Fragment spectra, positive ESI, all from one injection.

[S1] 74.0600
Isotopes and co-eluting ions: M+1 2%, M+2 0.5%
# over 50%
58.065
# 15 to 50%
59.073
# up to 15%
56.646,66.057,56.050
C3H8NO+; most likely C3H7NO as [M+H]+. No structure assigned. Observed at 11.5 min. CE 40.

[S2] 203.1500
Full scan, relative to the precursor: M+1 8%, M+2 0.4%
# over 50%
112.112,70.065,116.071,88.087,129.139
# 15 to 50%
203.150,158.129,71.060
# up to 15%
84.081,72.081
Tentatively Symmetric dimethylarginine, CN=C(NC)NCCCC(N)C(=O)O (C8H18N4O2, [M+H]+). Class: Carboxylic acids and derivatives. Observed at 11.5 min. CE 40.
Structure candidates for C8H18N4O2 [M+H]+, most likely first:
  Symmetric dimethylarginine, CN=C(NC)NCCCC(N)C(=O)O, p=0.50
  N,N-dimethylarginine, [H]N=C(NCCCC(N)C(=O)O)N(C)C, p=0.12
  other, p=0.38
Assigned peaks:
  70.065 = C4H8N+
  71.060 = C3H7N2+
  72.081 = C4H10N+
  84.081 = C5H10N+
  88.087 = C3H10N3+
  112.112 = C7H14N+ (loss of CH5N3O2)
  116.071 = C5H10NO2+ (loss of C3H9N3)
  129.139 = C7H17N2+ (loss of CH2N2O2)
  158.129 = C7H16N3O+ (loss of CH3NO)
  203.150 = precursor

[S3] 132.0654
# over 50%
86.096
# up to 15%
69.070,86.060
The ion is C5H10NO3+. This scan alone may not settle the call. Some main peaks are unassigned, so the spectrum may be mixed. The spectrum may be mixed. Observed at 11.7 min. CE 40.

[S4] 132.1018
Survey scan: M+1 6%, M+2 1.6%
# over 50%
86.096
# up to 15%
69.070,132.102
Tentatively Isoleucine, CCC(C)C(N)C(=O)O or a related isomer (C6H13NO2, [M+H]+). Class: Carboxylic acids and derivatives. Observed at 11.7 min. CE 40.
Structure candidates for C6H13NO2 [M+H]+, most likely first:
  Isoleucine, CCC(C)C(N)C(=O)O, p=0.26
  Leucine, CC(C)CC(N)C(=O)O, p=0.09
  Norleucine, CCCCC(N)C(=O)O, p=0.03
  other, p=0.62
Assigned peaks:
  69.070 = C5H9+ (loss of CH5NO2)
  86.096 = C5H12N+ (loss of CH2O2)
  132.102 = precursor

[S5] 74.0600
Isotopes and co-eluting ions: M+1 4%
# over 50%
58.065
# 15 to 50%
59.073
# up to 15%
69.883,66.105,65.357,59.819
The ion is C3H8NO+. Observed at 11.7 min. CE 40.

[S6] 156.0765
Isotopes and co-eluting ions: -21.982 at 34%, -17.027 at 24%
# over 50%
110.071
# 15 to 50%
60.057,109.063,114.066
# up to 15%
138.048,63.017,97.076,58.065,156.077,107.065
[M+H]+ of C6H9N3O2, probably histidine, NC(Cc1c[nH]cn1)C(=O)O. Class: Carboxylic acids and derivatives. Observed at 11.8 min. CE 40.
Structure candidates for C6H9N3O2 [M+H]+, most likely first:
  histidine, NC(Cc1c[nH]cn1)C(=O)O, p=0.82
  other, p=0.18
Assigned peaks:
  58.065 = C3H8N+ (loss of C3H2N2O2)
  97.076 = C5H9N2+ (loss of CHNO2)
  109.063 = C5H7N3+•
  110.071 = C5H8N3+ histidine immonium
  114.066 = C4H8N3O+ (loss of C2H2O)
  156.077 = precursor

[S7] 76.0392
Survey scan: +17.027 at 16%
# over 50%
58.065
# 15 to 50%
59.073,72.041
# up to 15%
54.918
Ion formula probably C2H6NO2+. Some main peaks are unassigned, so the spectrum may be mixed. Observed at 11.9 min. CE 40.

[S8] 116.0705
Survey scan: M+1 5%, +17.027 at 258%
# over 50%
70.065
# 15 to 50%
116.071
C5H10NO2+; most likely C5H9NO2 as [M+H]+. No structure assigned. Class: Carboxylic acids and derivatives. This scan alone may not settle the call. Observed at 12.0 min. CE 40.
Structure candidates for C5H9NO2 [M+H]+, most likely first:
  Proline, O=C(O)C1CCCN1, p=0.32
  other, p=0.68
Assigned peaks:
  70.065 = C4H8N+ (loss of CH2O2)
  116.071 = precursor

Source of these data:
Sample origin: Mus musculus
Instrument: Thermo Q Exactive Orbitrap
Sample metadata: dose: 100 mg/kg; material: tumor interstitial fluid (pancreatic ductal adenocarcinoma); treatment: arginase inhibitor CB-1158; time: 2 hours after treatment; chromatography: HILIC; XBridge Amide (100 x 4.6mm,3.5um)
Title: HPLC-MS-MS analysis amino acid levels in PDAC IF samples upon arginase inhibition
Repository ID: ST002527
